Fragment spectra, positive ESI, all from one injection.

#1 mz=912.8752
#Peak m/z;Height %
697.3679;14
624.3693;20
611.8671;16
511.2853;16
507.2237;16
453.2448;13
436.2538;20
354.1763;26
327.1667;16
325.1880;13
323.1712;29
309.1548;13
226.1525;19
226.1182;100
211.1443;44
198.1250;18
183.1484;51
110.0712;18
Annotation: Low-mass fragments fit 110.0712 C5H8N3+. Possible markers: 110.0712 (histidine immonium). Formula: undetermined. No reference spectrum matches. Elutes at 302 s.

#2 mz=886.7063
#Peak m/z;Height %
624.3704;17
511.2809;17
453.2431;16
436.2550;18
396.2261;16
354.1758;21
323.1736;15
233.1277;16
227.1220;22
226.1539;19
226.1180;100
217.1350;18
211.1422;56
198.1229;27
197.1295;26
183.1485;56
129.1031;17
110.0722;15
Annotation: Low-mass fragments fit 129.1031 C6H13N2O+. Formula: undetermined. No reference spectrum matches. Elutes at 304 s.

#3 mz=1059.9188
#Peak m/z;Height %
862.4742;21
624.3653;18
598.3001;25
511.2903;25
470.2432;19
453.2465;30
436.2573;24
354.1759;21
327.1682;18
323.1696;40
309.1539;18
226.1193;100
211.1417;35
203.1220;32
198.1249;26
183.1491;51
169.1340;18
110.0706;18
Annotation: Low-mass fragments fit 169.1340 C9H17N2O+, 110.0706 C5H8N3+. Possible markers: 110.0706 (histidine immonium). Formula: undetermined. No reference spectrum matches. Elutes at 309 s.

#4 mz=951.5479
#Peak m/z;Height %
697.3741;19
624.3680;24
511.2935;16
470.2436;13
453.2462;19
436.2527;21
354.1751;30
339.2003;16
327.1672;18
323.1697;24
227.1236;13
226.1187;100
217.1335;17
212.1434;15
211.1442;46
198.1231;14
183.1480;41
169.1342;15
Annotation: Low-mass fragments fit 169.1342 C9H17N2O+. Formula: undetermined. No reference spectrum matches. Elutes at 301 s.

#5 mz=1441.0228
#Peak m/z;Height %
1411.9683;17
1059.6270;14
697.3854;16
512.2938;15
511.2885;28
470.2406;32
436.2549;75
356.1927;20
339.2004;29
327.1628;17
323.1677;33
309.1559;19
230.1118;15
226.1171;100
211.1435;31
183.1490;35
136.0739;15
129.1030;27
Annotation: Low-mass fragments fit 129.1030 C6H13N2O+. Formula: undetermined. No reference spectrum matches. Elutes at 310 s.

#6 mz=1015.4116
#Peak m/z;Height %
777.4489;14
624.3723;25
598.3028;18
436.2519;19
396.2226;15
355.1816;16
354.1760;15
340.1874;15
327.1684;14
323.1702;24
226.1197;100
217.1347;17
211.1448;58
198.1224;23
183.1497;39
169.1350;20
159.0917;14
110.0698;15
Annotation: Low-mass fragments fit 159.0917 C10H11N2+. Formula: undetermined. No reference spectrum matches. Elutes at 312 s.

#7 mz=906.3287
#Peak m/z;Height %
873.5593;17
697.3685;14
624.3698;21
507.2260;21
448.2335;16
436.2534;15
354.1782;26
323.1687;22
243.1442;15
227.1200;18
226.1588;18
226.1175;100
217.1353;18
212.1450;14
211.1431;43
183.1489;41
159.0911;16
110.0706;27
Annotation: Low-mass fragments fit 159.0911 C10H11N2+, 110.0706 C5H8N3+. Possible markers: 159.0911 (tryptophan immonium), 110.0706 (histidine immonium). Formula: undetermined. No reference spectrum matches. Elutes at 298 s.

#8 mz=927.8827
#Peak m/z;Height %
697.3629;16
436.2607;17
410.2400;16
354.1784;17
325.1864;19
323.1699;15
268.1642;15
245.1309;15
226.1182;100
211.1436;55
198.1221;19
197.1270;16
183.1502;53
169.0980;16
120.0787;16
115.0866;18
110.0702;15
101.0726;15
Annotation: Low-mass fragments fit 115.0866 C5H11N2O+. Formula: undetermined. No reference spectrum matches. Elutes at 317 s.

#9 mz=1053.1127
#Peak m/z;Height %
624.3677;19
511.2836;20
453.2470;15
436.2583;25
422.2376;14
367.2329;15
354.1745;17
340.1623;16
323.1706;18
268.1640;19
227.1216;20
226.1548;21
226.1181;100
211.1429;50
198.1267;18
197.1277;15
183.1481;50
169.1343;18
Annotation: Low-mass fragments fit 169.1343 C9H17N2O+. Formula: undetermined. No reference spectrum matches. Elutes at 302 s.

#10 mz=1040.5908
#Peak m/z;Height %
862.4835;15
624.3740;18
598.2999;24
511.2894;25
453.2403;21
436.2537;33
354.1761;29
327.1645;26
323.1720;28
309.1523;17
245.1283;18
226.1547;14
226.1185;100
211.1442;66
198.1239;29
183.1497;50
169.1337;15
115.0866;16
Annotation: Low-mass fragments fit 169.1337 C9H17N2O+, 115.0866 C5H11N2O+. Formula: undetermined. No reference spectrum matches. Elutes at 302 s.

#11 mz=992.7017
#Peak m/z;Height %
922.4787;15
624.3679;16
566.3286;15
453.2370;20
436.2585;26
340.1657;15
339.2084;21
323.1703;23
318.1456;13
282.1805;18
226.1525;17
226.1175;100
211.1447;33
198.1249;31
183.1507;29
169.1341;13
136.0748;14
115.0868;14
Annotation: Low-mass fragments fit 169.1341 C9H17N2O+, 115.0868 C5H11N2O+. Formula: undetermined. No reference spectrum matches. Elutes at 321 s.

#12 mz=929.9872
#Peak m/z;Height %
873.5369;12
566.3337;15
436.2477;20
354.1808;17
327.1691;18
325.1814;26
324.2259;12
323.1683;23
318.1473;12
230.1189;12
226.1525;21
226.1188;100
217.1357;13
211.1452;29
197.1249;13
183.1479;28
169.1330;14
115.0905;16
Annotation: Formula: undetermined. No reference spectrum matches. Elutes at 320 s.

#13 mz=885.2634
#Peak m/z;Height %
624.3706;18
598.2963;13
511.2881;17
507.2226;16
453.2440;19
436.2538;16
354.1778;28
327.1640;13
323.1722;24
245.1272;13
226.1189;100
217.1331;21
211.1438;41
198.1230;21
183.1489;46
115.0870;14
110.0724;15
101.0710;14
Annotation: Low-mass fragments fit 115.0870 C5H11N2O+, 101.0710 C4H9N2O+. Formula: undetermined. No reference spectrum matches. Elutes at 300 s.

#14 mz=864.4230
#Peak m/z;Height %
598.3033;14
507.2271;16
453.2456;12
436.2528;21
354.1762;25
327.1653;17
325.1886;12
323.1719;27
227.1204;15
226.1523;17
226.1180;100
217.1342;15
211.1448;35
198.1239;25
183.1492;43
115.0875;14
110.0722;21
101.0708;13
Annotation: Low-mass fragments fit 101.0708 C4H9N2O+. Formula: undetermined. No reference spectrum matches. Elutes at 303 s.

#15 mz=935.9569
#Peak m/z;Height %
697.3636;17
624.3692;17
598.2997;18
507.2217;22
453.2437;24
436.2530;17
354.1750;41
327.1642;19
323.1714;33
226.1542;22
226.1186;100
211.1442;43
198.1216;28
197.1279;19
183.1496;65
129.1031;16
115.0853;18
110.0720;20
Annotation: Formula: undetermined. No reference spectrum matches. Elutes at 304 s.

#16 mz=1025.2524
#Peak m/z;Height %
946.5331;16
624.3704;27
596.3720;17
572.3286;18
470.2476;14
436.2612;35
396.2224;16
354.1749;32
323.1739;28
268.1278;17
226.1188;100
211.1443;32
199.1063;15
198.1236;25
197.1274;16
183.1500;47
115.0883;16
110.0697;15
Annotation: Formula: undetermined. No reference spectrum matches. Elutes at 309 s.

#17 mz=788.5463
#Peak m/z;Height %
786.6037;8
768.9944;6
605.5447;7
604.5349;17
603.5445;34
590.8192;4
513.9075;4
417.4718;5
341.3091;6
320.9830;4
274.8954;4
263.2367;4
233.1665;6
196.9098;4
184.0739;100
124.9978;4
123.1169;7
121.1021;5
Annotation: Tentative composition C42H79NO10P+. Class: Glycerophospholipids. Confidence 0.80. Elutes at 364 s.
Fragment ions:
- 263.2367 C18H31O+
- 184.0739 C5H15NO4P+
- 123.1169 C9H15+
- 121.1021 C9H13+

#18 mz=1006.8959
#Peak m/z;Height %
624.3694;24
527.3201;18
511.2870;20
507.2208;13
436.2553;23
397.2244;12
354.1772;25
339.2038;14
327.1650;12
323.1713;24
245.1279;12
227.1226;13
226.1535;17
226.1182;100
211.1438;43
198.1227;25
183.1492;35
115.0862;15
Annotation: Low-mass fragments fit 115.0862 C5H11N2O+. Formula: undetermined. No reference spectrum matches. Elutes at 308 s.

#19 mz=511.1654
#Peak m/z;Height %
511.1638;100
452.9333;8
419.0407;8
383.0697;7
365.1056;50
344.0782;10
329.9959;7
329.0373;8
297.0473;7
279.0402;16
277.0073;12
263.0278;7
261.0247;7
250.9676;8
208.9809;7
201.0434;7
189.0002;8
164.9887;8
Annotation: Tentative composition C18H32NaO15+. A better scan would help confirm this. Elutes at 52 s.

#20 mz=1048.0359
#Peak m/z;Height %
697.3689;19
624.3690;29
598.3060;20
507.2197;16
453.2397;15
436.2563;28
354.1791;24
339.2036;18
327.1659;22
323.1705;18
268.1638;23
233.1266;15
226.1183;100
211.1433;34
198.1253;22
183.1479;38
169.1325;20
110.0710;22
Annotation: Low-mass fragments fit 110.0710 C5H8N3+. Possible markers: 110.0710 (histidine immonium). Formula: undetermined. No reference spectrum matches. Elutes at 299 s.

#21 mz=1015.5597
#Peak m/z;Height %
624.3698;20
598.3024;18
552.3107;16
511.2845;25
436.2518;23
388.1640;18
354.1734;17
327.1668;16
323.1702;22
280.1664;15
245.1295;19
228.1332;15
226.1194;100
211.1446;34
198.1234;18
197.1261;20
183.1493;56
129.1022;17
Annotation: Formula: undetermined. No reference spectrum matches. Elutes at 307 s.

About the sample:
Organism or sample type: Homo sapiens
Mass spectrometer: maXis
Clinical group: healthy
Extract: methanol-water (4:1)
Method: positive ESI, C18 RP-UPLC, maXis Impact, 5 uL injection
Material: breast milk
Repository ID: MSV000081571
